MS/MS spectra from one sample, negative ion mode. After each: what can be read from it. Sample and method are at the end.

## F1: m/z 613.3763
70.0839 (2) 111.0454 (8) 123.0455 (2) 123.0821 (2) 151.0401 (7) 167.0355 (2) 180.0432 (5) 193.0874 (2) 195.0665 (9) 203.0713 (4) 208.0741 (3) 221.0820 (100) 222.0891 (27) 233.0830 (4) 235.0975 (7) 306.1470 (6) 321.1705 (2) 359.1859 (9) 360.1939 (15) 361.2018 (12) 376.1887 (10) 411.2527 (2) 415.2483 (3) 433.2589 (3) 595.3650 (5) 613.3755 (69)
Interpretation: Candidate ion formulas, none certain: C36H53O8- (score 0.50, explains 100%). Top candidate: [M-H]- of C36H54O8. Assuming C36H53O8-: fragment formulas: 595.3650 C36H51O7-, 361.2018 C21H29O5-, 359.1859 C21H27O5-, 235.0975 C13H15O4-, 221.0820 C12H13O4-, 195.0665 C10H11O4-, 151.0401 C8H7O3-, 111.0454 C6H7O2-. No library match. Collision energy 27.5.

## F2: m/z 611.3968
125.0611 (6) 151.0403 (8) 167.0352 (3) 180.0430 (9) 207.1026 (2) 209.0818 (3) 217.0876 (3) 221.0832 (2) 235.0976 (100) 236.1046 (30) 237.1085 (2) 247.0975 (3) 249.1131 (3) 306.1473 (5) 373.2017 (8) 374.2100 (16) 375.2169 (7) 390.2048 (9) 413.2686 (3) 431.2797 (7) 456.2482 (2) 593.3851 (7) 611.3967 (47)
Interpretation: Candidate ion formulas, none certain: C37H55O7- (score 0.60, explains 88%). Top candidate: [M-H]- of C37H56O7. Assuming C37H55O7-: peaks explained: 593.3851 C37H53O6-, 431.2797 C26H39O5-, 375.2169 C22H31O5-, 373.2017 C22H29O5-, 235.0976 C13H15O4-, 151.0403 C8H7O3-, 125.0611 C7H9O2-. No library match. Collision energy 27.5.

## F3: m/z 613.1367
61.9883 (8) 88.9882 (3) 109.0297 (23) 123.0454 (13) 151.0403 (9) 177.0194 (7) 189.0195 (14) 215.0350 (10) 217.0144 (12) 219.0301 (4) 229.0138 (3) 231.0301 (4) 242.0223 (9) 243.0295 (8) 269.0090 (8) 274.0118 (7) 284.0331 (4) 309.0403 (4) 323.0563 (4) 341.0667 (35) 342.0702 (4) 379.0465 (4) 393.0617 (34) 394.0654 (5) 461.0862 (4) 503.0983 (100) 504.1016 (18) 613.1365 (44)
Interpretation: Best ion formula, uncertain: C33H25O12-. Collision energy 27.5.
Peak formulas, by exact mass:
  109.0297 C6H5O2-
  123.0454 C7H7O2-
  151.0403 C8H7O3-
  177.0194 C9H5O4-
  215.0350 C12H7O4-
  219.0301 C11H7O5-
  243.0295 C13H7O5-
  309.0403 C17H9O6-
  323.0563 C18H11O6-
  341.0667 C18H13O7-
  393.0617 C21H13O8-
  503.0983 C27H19O10-
  613.1365 C33H25O12- precursor

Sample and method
Study organism: Hypericum longistylum
Mass spectrometer: Q Exactive
Data set: Reference metabolome of Hypericum longistylum, several tissues, redundant spectra removed
